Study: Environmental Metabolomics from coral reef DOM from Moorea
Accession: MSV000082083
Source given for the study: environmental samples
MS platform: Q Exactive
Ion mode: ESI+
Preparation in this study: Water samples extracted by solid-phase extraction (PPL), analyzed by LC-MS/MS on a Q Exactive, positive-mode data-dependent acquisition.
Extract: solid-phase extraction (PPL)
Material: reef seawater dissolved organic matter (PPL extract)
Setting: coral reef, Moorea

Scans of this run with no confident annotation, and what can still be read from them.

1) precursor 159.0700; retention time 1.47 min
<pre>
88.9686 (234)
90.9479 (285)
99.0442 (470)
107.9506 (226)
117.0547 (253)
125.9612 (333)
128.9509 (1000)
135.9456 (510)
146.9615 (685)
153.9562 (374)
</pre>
Reads as inorganic or metal-containing ion. This scan alone may not settle the call.

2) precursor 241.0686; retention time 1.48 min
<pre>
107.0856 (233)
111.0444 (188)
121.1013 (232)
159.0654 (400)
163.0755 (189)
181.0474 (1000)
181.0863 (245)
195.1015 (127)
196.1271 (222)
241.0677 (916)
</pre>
Tentatively triacetin, CC(=O)OCC(COC(C)=O)OC(C)=O (C9H14O6, [M+Na]+). This scan alone may not settle the call.
Peak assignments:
  111.0444 C6H7O2+
  159.0654 C7H11O4+ loss of C2H3NaO2
  181.0474 C7H10NaO4+ loss of C2H4O2
  241.0677 C9H14NaO6+ precursor
Chance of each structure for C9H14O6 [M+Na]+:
  triacetin, CC(=O)OCC(COC(C)=O)OC(C)=O 0.52
  dimethyl 3-acetyloxypentanedioate, COC(=O)CC(CC(=O)OC)OC(C)=O 0.06
  none of these 0.42

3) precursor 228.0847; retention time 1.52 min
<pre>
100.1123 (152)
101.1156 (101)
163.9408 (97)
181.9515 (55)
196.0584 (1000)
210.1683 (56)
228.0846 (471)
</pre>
Ion C8H15NNaO5+, likely [M+Na]+ of C8H15NO5; structure open.
Peak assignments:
  100.1123 C6H14N+
  196.0584 C7H11NNaO4+ loss of CH4O
  228.0846 C8H15NNaO5+ precursor
Chance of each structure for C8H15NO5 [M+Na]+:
  COC1OC(CO)C(O)C1NC(C)=O 0.05
  N-(4,5-dihydroxy-6-methoxyoxan-3-yl)acetamide, COC1OCC(NC(C)=O)C(O)C1O 0.05
  none of these 0.90

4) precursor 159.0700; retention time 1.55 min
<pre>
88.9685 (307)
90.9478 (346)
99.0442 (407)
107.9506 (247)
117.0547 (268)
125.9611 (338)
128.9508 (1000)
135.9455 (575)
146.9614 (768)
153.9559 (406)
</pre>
Reads as inorganic or metal-containing ion. This scan alone may not settle the call.

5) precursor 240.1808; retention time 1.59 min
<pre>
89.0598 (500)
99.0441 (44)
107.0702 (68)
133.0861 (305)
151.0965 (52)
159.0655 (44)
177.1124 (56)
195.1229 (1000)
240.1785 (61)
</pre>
Likely 3,6,9,12-Tetraoxatetradecan-1-ol, CCOCCOCCOCCOCCO (C10H22O5, [M+NH4]+). Likely class: Organooxygen compounds.
Peak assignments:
  89.0598 C4H9O2+
  99.0441 C5H7O2+
  107.0702 C4H11O3+ from *OCCOCCO
  151.0965 C6H15O4+ from *OCCOCCOCCO
  177.1124 C8H17O4+ loss of C2H9NO
  195.1229 C8H19O5+ loss of C2H7N
  240.1785 C10H26NO5+ precursor
Chance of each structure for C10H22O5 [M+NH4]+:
  3,6,9,12-Tetraoxatetradecan-1-ol, CCOCCOCCOCCOCCO 0.72
  none of these 0.28

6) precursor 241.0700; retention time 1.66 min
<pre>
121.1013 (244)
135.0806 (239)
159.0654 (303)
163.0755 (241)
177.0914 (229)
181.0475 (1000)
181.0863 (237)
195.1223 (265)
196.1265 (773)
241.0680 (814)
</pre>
Ion C9H14NaO6+, likely [M+Na]+ of C9H14O6; structure open.

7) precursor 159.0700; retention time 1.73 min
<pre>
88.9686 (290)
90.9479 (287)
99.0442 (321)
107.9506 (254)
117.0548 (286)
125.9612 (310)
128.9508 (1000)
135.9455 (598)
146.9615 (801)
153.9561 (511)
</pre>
Reads as inorganic or metal-containing ion. This scan alone may not settle the call.

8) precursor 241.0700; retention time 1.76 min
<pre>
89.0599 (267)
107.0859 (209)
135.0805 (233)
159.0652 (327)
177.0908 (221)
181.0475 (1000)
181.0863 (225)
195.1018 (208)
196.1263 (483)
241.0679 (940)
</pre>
Ion C9H14NaO6+, likely [M+Na]+ of C9H14O6; structure open.
Peak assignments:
  89.0599 C4H9O2+
  159.0652 C7H11O4+ loss of C2H3NaO2
  181.0475 C7H10NaO4+ loss of C2H4O2
  241.0679 C9H14NaO6+ precursor

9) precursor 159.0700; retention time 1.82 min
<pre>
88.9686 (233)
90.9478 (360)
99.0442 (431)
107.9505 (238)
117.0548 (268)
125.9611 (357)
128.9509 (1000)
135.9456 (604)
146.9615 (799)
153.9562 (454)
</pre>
Reads as inorganic or metal-containing ion. This scan alone may not settle the call.

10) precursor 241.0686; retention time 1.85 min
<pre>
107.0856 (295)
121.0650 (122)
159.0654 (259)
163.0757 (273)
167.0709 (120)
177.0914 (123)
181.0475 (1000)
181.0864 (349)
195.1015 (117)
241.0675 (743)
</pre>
Tentatively triacetin, CC(=O)OCC(COC(C)=O)OC(C)=O or a related isomer (C9H14O6, [M+Na]+).
Peak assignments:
  121.0650 C8H9O+
  159.0654 C7H11O4+ loss of C2H3NaO2
  167.0709 C9H11O3+ loss of H3NaO3
  181.0475 C7H10NaO4+ loss of C2H4O2
  241.0675 C9H14NaO6+ precursor

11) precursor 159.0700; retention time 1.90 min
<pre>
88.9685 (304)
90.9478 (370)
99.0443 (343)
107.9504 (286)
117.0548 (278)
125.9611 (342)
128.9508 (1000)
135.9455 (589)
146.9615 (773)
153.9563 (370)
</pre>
Reads as inorganic or metal-containing ion. This scan alone may not settle the call.

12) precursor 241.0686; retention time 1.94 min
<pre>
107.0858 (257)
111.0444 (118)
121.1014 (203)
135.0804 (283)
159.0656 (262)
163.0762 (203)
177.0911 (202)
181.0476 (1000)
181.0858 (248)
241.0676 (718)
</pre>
Likely triacetin, CC(=O)OCC(COC(C)=O)OC(C)=O or a close isomer (C9H14O6, [M+Na]+).
Peak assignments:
  111.0444 C6H7O2+
  159.0656 C7H11O4+ loss of C2H3NaO2
  181.0476 C7H10NaO4+ loss of C2H4O2
  241.0676 C9H14NaO6+ precursor
Chance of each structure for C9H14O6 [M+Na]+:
  triacetin, CC(=O)OCC(COC(C)=O)OC(C)=O 0.16
  none of these 0.84

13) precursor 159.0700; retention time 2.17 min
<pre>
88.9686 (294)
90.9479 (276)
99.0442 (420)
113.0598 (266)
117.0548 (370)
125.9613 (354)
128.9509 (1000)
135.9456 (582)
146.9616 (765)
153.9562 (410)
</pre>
Reads as inorganic or metal-containing ion. This scan alone may not settle the call.

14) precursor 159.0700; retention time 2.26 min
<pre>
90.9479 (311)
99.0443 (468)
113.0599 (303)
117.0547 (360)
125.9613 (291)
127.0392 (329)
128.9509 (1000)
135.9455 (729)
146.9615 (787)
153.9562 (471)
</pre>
Reads as inorganic or metal-containing ion. This scan alone may not settle the call.

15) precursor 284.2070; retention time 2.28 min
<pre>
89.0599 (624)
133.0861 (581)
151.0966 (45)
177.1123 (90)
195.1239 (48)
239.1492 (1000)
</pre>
Tentatively 3,6,9,12,15-Pentaoxaheptadecan-1-ol, CCOCCOCCOCCOCCOCCO (C12H26O6, [M+NH4]+). Likely class: Organooxygen compounds.
Peak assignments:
  89.0599 C4H9O2+
  151.0966 C6H15O4+
  195.1239 C8H19O5+ loss of C4H11NO
  239.1492 C10H23O6+ loss of C2H7N
Chance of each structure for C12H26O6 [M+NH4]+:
  3,6,9,12,15-Pentaoxaheptadecan-1-ol, CCOCCOCCOCCOCCOCCO 0.55
  none of these 0.45

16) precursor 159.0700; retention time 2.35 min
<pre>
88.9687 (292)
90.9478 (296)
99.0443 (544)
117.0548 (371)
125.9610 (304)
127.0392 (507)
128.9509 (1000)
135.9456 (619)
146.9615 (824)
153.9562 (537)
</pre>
Reads as inorganic or metal-containing ion. This scan alone may not settle the call.

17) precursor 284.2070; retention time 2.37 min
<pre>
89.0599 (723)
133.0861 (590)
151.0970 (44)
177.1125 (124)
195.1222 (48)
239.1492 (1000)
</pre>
Tentatively 3,6,9,12,15-Pentaoxaheptadecan-1-ol, CCOCCOCCOCCOCCOCCO (C12H26O6, [M+NH4]+). Likely class: Organooxygen compounds.
Peak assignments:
  89.0599 C4H9O2+
  151.0970 C6H15O4+
  195.1222 C8H19O5+ loss of C4H11NO
  239.1492 C10H23O6+ loss of C2H7N
Chance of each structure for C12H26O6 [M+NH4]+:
  3,6,9,12,15-Pentaoxaheptadecan-1-ol, CCOCCOCCOCCOCCOCCO 0.55
  none of these 0.45

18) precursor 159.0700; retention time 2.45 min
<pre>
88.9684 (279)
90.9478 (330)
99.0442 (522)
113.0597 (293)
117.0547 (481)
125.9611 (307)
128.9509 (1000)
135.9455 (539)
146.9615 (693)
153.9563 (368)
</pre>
Reads as inorganic or metal-containing ion. This scan alone may not settle the call.

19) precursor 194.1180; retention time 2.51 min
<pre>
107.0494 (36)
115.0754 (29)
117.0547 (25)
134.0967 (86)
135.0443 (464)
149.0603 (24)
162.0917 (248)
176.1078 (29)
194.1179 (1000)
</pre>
Ion C11H16NO2+, likely [M+H]+ of C11H15NO2; structure open.
Peak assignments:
  107.0494 C7H7O+ loss of C4H9NO
  115.0754 C6H11O2+ loss of C5H5N
  134.0967 C9H12N+ loss of C2H4O2
  135.0443 C8H7O2+ loss of C3H9N
  149.0603 C9H9O2+ loss of C2H7N
  162.0917 C10H12NO+ loss of CH4O
  176.1078 C11H14NO+ loss of H2O
  194.1179 C11H16NO2+ precursor

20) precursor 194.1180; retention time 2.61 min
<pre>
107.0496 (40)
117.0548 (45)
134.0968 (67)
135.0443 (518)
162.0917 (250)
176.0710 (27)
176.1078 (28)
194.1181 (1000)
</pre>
Ion C11H16NO2+, likely [M+H]+ of C11H15NO2; structure open.
Peak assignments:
  107.0496 C7H7O+ loss of C4H9NO
  134.0968 C9H12N+ loss of C2H4O2
  135.0443 C8H7O2+ loss of C3H9N
  162.0917 C10H12NO+ loss of CH4O
  176.1078 C11H14NO+ loss of H2O
  194.1181 C11H16NO2+ precursor

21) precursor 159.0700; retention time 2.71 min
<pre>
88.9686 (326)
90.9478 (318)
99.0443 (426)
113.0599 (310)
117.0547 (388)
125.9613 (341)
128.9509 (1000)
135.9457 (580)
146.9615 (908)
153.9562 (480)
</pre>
Reads as inorganic or metal-containing ion. This scan alone may not settle the call.

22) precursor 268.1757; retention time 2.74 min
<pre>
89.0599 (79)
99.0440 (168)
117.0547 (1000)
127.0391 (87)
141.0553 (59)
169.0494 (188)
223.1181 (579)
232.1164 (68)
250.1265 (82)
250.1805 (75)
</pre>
Ion C11H26NO6+, likely [M+NH4]+ of C11H22O6; structure open.
Peak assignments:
  89.0599 C4H9O2+
  99.0440 C5H7O2+
  117.0547 C5H9O3+
  127.0391 C6H7O3+
  141.0553 C7H9O3+
  223.1181 C9H19O6+ loss of C2H7N

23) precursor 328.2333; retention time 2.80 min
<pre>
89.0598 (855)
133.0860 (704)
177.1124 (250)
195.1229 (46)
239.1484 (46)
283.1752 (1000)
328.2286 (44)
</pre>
Tentatively CCOCCOCCOCCOCCOCCOCCO (C14H30O7, [M+NH4]+). Likely class: Organooxygen compounds.
Peak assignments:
  89.0598 C4H9O2+
  177.1124 C8H17O4+
  195.1229 C8H19O5+
  239.1484 C10H23O6+ loss of C4H11NO
  283.1752 C12H27O7+ loss of C2H7N
Chance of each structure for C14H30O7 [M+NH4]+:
  CCOCCOCCOCCOCCOCCOCCO 0.63
  none of these 0.37

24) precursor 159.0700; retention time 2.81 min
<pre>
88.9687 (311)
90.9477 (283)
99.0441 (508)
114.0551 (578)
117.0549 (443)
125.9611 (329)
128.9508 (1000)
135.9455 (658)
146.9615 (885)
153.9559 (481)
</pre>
Reads as inorganic or metal-containing ion. This scan alone may not settle the call.

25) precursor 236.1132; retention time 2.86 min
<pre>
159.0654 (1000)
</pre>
Likely triacetin, CC(=O)OCC(COC(C)=O)OC(C)=O (C9H14O6, [M+NH4]+).
Peak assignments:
  159.0654 C7H11O4+ loss of C2H7NO2
Chance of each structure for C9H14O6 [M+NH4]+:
  triacetin, CC(=O)OCC(COC(C)=O)OC(C)=O 0.81
  1,1-diacetyloxypropan-2-yl acetate, CC(=O)OC(C)C(OC(C)=O)OC(C)=O 0.04
  none of these 0.15

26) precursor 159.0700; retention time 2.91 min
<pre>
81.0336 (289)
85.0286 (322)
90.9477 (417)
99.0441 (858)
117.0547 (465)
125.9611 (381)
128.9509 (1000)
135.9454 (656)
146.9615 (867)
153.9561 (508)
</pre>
Reads as inorganic or metal-containing ion. This scan alone may not settle the call.

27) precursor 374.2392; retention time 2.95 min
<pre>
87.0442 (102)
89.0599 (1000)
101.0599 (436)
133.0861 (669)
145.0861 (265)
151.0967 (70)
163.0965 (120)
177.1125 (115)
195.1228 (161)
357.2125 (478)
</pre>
Tentatively 1,3-bis[2-[2-(2-hydroxyethoxy)ethoxy]ethoxy]propan-2-ol, OCCOCCOCCOCC(O)COCCOCCOCCO or a related isomer (C15H32O9, [M+NH4]+). Likely class: Glycerolipids.
Peak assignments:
  87.0442 C4H7O2+
  89.0599 C4H9O2+
  101.0599 C5H9O2+
  145.0861 C7H13O3+
  151.0967 C6H15O4+
  163.0965 C7H15O4+
  177.1125 C8H17O4+
  195.1228 C8H19O5+
  357.2125 C15H33O9+ loss of NH3
Chance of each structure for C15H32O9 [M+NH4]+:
  1,3-bis[2-[2-(2-hydroxyethoxy)ethoxy]ethoxy]propan-2-ol, OCCOCCOCCOCC(O)COCCOCCOCCO 0.32
  OCCOCCOCC(COCCOCCO)OCCOCCO 0.07
  OCCOCCOCCOCCOCCOCCOCC(O)CO 0.04
  none of these 0.57

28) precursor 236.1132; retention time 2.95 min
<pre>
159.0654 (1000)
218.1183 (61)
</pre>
Likely triacetin, CC(=O)OCC(COC(C)=O)OC(C)=O (C9H14O6, [M+NH4]+).
Peak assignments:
  159.0654 C7H11O4+ loss of C2H7NO2
Chance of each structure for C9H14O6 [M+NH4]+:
  triacetin, CC(=O)OCC(COC(C)=O)OC(C)=O 0.82
  1,1-diacetyloxypropan-2-yl acetate, CC(=O)OC(C)C(OC(C)=O)OC(C)=O 0.04
  none of these 0.14

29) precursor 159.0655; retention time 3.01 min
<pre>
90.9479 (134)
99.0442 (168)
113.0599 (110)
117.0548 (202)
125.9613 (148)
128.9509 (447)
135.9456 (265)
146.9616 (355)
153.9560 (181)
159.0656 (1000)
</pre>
Composition C7H11O4+; not identified further. May be an in-source fragment.

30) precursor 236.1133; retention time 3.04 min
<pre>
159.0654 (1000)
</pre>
Likely triacetin, CC(=O)OCC(COC(C)=O)OC(C)=O or a close isomer (C9H14O6, [M+NH4]+).
Peak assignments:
  159.0654 C7H11O4+ loss of C2H7NO2
Chance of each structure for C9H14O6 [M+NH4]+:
  triacetin, CC(=O)OCC(COC(C)=O)OC(C)=O 0.45
  none of these 0.55

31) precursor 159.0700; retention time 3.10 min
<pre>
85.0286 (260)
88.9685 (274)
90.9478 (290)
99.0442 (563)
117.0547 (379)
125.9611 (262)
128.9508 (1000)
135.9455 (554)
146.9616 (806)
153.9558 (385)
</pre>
Reads as inorganic or metal-containing ion. This scan alone may not settle the call.

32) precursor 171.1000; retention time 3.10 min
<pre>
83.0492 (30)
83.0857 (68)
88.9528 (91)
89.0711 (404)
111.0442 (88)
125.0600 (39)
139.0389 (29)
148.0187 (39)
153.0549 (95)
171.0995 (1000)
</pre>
By mass alone: 125.0600 C7H9O2+, 111.0442 C6H7O2+, 83.0857 C6H11+, 83.0492 C5H7O+. Formula: undetermined. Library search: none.

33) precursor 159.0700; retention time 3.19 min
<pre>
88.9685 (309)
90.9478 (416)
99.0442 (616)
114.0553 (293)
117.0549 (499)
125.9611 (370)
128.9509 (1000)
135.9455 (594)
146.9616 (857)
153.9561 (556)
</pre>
Reads as inorganic or metal-containing ion. This scan alone may not settle the call.

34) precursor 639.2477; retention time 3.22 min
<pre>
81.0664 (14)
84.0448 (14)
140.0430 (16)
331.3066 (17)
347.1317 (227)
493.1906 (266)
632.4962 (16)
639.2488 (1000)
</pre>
Best ion formula, uncertain: C25H44NaO17+.
Peak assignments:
  347.1317 C13H24NaO9+
  493.1906 C19H34NaO13+
  639.2488 C25H44NaO17+ precursor
Chance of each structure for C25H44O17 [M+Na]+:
  COC1OC(C)C(OC2OC(C)C(O)C(O)C2OC2OC(C)C(O)C(O)C2O)C(O)C1OC1OC(C)C(O)C(O)C1O 0.10
  COC1OC(C)C(O)C(O)C1OC1OC(C)C(O)C(O)C1OC1OC(C)C(O)C(O)C1OC1OC(C)C(O)C(O)C1O 0.07
  COC1OC(C)C(O)C(OC2OC(C)C(O)C(OC)C2OC2OC(C)C(O)C(O)C2O)C1OC1OCC(O)C(O)C1O 0.06
  none of these 0.77
